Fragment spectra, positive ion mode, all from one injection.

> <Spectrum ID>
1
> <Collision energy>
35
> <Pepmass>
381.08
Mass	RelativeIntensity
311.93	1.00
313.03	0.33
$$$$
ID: Reads as inorganic or metal-containing ion. A better scan would help confirm this. Eluted at 8.1 min.

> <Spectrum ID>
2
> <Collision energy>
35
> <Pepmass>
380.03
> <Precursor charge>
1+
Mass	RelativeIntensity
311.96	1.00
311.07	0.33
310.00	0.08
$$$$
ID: Reads as inorganic or metal-containing ion. A better scan would help confirm this. Eluted at 11.8 min.

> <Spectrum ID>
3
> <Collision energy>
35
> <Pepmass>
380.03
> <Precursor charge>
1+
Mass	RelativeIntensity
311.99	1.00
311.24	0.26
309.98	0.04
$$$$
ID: Reads as inorganic or metal-containing ion. A better scan would help confirm this. Eluted at 11.7 min.

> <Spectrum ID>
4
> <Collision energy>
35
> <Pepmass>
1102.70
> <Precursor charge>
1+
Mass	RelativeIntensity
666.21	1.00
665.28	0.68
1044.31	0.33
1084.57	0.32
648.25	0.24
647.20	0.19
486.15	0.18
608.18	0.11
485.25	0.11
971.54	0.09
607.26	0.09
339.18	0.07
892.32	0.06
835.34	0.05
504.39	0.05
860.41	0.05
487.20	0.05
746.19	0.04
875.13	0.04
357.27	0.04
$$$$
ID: Tentative composition C56H100N3O18+. This spectrum alone may not be enough to confirm it. Eluted at 8.8 min.

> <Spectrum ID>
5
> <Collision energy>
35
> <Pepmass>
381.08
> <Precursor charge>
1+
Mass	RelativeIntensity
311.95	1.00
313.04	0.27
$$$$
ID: Reads as inorganic or metal-containing ion. A better scan would help confirm this. Eluted at 8.1 min.

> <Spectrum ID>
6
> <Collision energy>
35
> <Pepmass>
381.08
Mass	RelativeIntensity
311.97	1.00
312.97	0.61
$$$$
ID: Reads as inorganic or metal-containing ion. A better scan would help confirm this. Eluted at 8.3 min.

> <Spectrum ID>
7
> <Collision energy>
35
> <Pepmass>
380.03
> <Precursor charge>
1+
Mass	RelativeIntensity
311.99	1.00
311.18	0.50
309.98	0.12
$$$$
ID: Reads as inorganic or metal-containing ion. A better scan would help confirm this. Eluted at 11.9 min.

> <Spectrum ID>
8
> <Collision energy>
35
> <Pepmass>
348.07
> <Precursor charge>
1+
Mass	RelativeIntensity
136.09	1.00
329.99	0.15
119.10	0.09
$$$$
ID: Tentative composition C10H15N5O7P+. This spectrum alone may not be enough to confirm it. Eluted at 12.2 min.

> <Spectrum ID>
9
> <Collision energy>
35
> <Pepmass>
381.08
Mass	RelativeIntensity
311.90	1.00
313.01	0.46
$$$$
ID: Reads as inorganic or metal-containing ion. A better scan would help confirm this. Eluted at 8.3 min.

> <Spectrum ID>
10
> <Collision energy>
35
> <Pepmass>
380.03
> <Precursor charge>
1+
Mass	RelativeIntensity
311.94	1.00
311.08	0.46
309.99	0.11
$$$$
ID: Reads as inorganic or metal-containing ion. A better scan would help confirm this. Eluted at 11.6 min.

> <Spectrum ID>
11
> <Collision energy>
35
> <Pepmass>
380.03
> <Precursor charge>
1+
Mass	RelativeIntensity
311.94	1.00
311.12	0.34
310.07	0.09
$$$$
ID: Reads as inorganic or metal-containing ion. A better scan would help confirm this. Eluted at 11.7 min.

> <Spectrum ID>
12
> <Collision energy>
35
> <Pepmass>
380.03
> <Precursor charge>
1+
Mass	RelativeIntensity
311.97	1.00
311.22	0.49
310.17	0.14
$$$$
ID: Reads as inorganic or metal-containing ion. A better scan would help confirm this. Eluted at 10.3 min.

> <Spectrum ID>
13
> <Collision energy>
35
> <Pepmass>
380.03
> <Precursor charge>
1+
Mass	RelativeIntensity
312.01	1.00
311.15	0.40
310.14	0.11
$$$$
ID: Reads as inorganic or metal-containing ion. A better scan would help confirm this. Eluted at 11.5 min.

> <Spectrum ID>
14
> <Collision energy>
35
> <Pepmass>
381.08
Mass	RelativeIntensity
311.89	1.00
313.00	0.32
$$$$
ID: Reads as inorganic or metal-containing ion. A better scan would help confirm this. Eluted at 8.2 min.

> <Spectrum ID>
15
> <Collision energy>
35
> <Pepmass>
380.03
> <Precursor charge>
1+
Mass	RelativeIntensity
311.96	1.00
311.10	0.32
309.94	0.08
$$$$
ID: Reads as inorganic or metal-containing ion. A better scan would help confirm this. Eluted at 11.8 min.

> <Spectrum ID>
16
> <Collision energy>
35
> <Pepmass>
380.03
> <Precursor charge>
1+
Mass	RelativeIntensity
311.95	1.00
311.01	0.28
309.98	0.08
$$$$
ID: Reads as inorganic or metal-containing ion. A better scan would help confirm this. Eluted at 11.6 min.

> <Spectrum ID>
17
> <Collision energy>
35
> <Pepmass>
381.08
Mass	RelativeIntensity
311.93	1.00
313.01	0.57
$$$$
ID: Reads as inorganic or metal-containing ion. A better scan would help confirm this. Eluted at 8.2 min.

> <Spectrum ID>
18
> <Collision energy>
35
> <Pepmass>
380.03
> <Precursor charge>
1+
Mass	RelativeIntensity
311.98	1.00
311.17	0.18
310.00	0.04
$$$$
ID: Reads as inorganic or metal-containing ion. A better scan would help confirm this. Eluted at 10.6 min.

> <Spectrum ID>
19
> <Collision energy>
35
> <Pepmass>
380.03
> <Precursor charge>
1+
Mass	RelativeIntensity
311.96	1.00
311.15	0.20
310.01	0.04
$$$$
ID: Reads as inorganic or metal-containing ion. A better scan would help confirm this. Eluted at 10.3 min.

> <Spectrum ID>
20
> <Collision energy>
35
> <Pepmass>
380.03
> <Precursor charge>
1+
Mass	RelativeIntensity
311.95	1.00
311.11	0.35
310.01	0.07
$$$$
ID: Reads as inorganic or metal-containing ion. A better scan would help confirm this. Eluted at 11.5 min.

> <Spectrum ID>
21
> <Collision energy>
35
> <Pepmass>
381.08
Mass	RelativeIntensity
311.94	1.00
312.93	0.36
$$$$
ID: Reads as inorganic or metal-containing ion. A better scan would help confirm this. Eluted at 8.3 min.

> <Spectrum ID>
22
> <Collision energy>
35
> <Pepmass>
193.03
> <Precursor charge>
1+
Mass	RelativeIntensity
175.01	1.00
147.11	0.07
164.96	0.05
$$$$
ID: Tentative composition C6H9O7+. This spectrum alone may not be enough to confirm it. Eluted at 10.6 min.

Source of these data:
Source given for the study: Spinacia oleracea
Instrument: LTQ-FT (Thermo Fisher Scientific)
Run details: cultivar: Wasesaradaakari; treatment: UV cut film; tissue: leaf
Repository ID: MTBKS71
